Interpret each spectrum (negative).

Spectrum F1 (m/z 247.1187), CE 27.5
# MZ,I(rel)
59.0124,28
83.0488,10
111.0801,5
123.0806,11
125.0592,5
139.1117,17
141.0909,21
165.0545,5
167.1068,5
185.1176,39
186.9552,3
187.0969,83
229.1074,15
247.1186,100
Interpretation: The ion is C11H19O6-.

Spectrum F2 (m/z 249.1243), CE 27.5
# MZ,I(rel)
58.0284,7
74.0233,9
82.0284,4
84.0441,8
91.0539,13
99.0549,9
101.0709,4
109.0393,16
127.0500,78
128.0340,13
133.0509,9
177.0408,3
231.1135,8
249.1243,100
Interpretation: Precursor loses H2O to 231.1135.

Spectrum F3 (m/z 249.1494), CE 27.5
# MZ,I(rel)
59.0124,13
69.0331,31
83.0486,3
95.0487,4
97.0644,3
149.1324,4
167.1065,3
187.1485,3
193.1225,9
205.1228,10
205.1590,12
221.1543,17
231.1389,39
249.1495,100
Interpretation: Precursor loses H2O to 231.1389, CO to 221.1543, CO2 to 205.1590.

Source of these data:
Organism listed for the study: Marchantia polymorpha
Instrument: Q Exactive
Data set: Reference metabolome of Marchantia polymorpha, several tissues, redundant spectra removed
